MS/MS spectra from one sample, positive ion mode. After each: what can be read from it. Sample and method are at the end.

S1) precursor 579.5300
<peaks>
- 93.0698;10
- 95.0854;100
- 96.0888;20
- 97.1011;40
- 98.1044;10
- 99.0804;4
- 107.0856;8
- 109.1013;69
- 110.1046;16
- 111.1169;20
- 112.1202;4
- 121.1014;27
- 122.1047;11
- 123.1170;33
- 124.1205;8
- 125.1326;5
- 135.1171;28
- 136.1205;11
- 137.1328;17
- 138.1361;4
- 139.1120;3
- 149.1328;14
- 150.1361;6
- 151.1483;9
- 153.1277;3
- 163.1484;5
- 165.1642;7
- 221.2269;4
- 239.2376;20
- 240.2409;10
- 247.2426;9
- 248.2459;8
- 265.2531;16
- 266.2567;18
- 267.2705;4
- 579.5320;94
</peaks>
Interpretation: Small ions: 165.1642 C12H21+, 163.1484 C12H19+, 151.1483 C11H19+, 149.1328 C11H17+, 137.1328 C10H17+, 135.1171 C10H15+, 125.1326 C9H17+, 123.1170 C9H15+, 121.1014 C9H13+, 111.1169 C8H15+, 109.1013 C8H13+, 107.0856 C8H11+, 97.1011 C7H13+, 95.0854 C7H11+, 93.0698 C7H9+. No formula scored well. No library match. Elutes at 28.3 min.

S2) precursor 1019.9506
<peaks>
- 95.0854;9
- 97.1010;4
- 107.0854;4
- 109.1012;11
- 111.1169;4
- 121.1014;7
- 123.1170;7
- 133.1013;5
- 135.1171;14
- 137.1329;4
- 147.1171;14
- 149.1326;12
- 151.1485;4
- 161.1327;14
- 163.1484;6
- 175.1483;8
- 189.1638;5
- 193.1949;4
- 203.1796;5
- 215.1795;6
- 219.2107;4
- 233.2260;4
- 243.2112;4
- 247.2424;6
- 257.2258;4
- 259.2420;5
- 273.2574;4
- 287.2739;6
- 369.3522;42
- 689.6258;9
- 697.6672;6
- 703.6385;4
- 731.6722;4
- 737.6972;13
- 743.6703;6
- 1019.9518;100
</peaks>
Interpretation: Likely formula C72H122O2 ([M+H]+, ion C72H123O2+). This scan alone may not settle the call. Elutes at 29.3 min.
Chance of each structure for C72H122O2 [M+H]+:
CC(C)CCCC(C)C1CCC2C3CC=C4CC(CCCCCCCCC=CCCCCCCCC(=O)OC5CCC6(C)C(=CCC7C6CCC6(C)C(C(C)CCCC(C)C)CCC76)C5)CCC4(C)C3CCC12C: 0.25
other: 0.75
Fragment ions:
1019.9518 C72H123O2+ precursor
743.6703 C52H87O2+
737.6972 C54H89+
731.6722 C51H87O2+
703.6385 C49H83O2+
697.6672 C51H85+
689.6258 C48H81O2+
369.3522 C27H45+
287.2739 C21H35+
273.2574 C20H33+
259.2420 C19H31+
257.2258 C19H29+
247.2424 C18H31+
243.2112 C18H27+
233.2260 C17H29+
219.2107 C16H27+
215.1795 C16H23+
203.1796 C15H23+
193.1949 C14H25+
189.1638 C14H21+
175.1483 C13H19+
163.1484 C12H19+
161.1327 C12H17+
151.1485 C11H19+
149.1326 C11H17+
147.1171 C11H15+
137.1329 C10H17+
135.1171 C10H15+
133.1013 C10H13+
123.1170 C9H15+
121.1014 C9H13+
111.1169 C8H15+
109.1012 C8H13+
107.0854 C8H11+
97.1010 C7H13+
95.0854 C7H11+

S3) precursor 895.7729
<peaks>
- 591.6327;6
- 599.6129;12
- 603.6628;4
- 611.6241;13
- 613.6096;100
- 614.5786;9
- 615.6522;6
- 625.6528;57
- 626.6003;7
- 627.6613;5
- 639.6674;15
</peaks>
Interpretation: The ion is C56H104NaO6+. This scan alone may not settle the call. Elutes at 28.5 min.

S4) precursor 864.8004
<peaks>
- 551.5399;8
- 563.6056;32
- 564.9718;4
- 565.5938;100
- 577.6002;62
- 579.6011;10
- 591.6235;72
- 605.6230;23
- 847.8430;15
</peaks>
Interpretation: The ion is C54H106NO6+. This scan alone may not settle the call. Elutes at 28.5 min.

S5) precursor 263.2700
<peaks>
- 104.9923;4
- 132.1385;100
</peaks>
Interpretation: Ion formula probably C14H35N2O2+. Elutes at 29.2 min.
Fragment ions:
132.1385 C7H18NO+

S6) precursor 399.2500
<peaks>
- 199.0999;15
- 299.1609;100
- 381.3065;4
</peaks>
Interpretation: [M+H]+ of C18H39O7P; a weak lead is Tri(butoxyethyl)phosphate, CCCCOCCOP(=O)(OCCOCCCC)OCCOCCCC or something close to it. Elutes at 29.1 min.
Chance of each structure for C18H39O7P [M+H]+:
Tri(butoxyethyl)phosphate, CCCCOCCOP(=O)(OCCOCCCC)OCCOCCCC: 0.38
other: 0.62
Fragment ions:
299.1609 C12H28O6P+

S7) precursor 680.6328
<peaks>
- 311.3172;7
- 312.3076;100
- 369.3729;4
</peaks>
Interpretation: Ion formula probably C46H82NO2+. This scan alone may not settle the call. Much of the strong signal is not assigned to this ion. Elutes at 29.4 min.

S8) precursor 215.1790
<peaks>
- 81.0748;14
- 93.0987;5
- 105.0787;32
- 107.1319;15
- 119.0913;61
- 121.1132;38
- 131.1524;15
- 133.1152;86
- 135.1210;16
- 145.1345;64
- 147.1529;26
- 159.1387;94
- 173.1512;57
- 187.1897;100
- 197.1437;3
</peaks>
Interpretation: No formula scored well. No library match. Elutes at 28.6 min.

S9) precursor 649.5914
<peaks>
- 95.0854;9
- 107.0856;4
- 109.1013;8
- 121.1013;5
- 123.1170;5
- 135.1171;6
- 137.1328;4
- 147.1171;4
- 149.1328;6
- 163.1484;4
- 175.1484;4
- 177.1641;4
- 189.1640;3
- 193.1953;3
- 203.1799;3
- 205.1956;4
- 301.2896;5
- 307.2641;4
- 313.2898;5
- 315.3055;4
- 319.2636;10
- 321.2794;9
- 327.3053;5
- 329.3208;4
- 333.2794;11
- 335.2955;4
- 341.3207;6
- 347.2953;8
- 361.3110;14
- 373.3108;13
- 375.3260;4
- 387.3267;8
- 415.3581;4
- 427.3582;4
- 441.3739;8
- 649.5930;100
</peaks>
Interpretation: Tentatively the lipid CE 18:2 (C45H76O2, [M+H]+). Elutes at 28.6 min.
Fragment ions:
649.5930 C45H77O2+ precursor
441.3739 C30H49O2+
427.3582 C29H47O2+
415.3581 C28H47O2+
387.3267 C26H43O2+
375.3260 C25H43O2+
373.3108 C25H41O2+
361.3110 C24H41O2+
347.2953 C23H39O2+
341.3207 C25H41+
335.2955 C22H39O2+
333.2794 C22H37O2+
329.3208 C24H41+
327.3053 C24H39+
321.2794 C21H37O2+
319.2636 C21H35O2+
315.3055 C23H39+
313.2898 C23H37+
307.2641 C20H35O2+
301.2896 C22H37+
205.1956 C15H25+
203.1799 C15H23+
193.1953 C14H25+
189.1640 C14H21+
177.1641 C13H21+
175.1484 C13H19+
163.1484 C12H19+
149.1328 C11H17+
147.1171 C11H15+
137.1328 C10H17+
135.1171 C10H15+
123.1170 C9H15+
121.1013 C9H13+
109.1013 C8H13+
107.0856 C8H11+
95.0854 C7H11+

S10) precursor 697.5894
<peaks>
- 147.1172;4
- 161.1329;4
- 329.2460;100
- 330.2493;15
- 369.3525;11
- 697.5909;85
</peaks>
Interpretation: Likely formula C47H78O2 ([M+Na]+, ion C47H78NaO2+). Likely class: Steroids and steroid derivatives. Elutes at 28.7 min.
Fragment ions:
697.5909 C47H78NaO2+ precursor
369.3525 C27H45+

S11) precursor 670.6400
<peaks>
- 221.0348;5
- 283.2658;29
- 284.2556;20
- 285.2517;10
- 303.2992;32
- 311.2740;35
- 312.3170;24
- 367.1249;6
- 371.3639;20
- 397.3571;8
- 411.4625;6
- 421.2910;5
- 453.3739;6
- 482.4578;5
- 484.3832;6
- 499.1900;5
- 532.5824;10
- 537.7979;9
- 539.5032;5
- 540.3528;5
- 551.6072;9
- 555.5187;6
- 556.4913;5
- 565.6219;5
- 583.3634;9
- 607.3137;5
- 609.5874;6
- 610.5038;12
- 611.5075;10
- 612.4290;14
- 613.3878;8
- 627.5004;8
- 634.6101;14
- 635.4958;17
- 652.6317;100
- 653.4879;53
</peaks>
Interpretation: Ion formula probably C45H82NO2+. The selected precursor is its M+2 isotope peak. Elutes at 29.4 min.

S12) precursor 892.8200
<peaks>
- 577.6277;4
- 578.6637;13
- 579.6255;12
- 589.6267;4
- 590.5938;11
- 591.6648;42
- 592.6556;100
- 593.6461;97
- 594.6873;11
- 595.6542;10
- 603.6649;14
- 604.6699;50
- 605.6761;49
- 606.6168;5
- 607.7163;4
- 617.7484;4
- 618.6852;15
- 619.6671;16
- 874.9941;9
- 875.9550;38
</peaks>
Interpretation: Ion formula probably C56H108NO6+. The selected precursor is its M+2 isotope peak. Elutes at 28.4 min.

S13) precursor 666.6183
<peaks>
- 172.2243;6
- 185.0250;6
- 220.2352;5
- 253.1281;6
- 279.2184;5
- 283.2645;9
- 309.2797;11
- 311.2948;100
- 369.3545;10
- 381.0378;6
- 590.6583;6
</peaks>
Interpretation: Likely formula C45H76O2 ([M+NH4]+, ion C45H80NO2+). Likely class: Steroids and steroid derivatives. Elutes at 28.5 min.
Fragment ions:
311.2948 C20H39O2+
309.2797 C20H37O2+
283.2645 C18H35O2+

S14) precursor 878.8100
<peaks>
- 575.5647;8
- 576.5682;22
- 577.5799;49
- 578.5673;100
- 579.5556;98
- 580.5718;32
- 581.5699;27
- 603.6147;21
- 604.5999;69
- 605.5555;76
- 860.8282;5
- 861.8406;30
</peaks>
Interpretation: Ion formula probably C55H106NO6+. The selected precursor is its M+2 isotope peak. Elutes at 28.3 min.

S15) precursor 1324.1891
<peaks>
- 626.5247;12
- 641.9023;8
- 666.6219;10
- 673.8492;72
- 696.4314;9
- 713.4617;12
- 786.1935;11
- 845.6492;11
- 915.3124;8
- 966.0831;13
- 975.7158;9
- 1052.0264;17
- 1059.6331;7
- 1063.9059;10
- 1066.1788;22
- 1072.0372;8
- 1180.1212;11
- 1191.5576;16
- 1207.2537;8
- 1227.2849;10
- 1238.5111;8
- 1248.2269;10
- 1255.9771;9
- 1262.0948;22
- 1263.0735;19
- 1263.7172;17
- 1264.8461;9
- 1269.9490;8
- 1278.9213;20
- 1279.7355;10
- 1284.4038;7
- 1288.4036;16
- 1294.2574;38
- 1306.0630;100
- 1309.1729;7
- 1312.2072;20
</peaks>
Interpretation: Ion formula probably C90H156NaO4+. Another ion of the same compound would help confirm this. Elutes at 29.3 min.

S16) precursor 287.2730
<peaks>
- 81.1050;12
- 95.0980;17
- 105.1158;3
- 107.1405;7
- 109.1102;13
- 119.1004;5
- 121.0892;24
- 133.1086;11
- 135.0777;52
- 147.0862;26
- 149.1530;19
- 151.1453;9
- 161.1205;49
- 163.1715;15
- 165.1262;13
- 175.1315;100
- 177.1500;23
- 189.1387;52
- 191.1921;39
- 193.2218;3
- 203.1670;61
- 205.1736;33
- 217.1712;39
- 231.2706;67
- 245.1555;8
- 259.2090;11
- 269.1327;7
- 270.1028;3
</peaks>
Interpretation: The ion is C21H35+. This scan alone may not settle the call. Much of the strong signal is not assigned to this ion. Elutes at 29.3 min.

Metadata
Species: Homo sapiens
Instrument: LTQ Velos ETD
Study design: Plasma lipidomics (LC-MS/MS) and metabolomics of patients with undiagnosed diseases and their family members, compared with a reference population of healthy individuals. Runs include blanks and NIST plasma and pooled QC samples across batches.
Material: blood plasma
Method: LC-MS/MS lipidomics, positive mode
Dataset: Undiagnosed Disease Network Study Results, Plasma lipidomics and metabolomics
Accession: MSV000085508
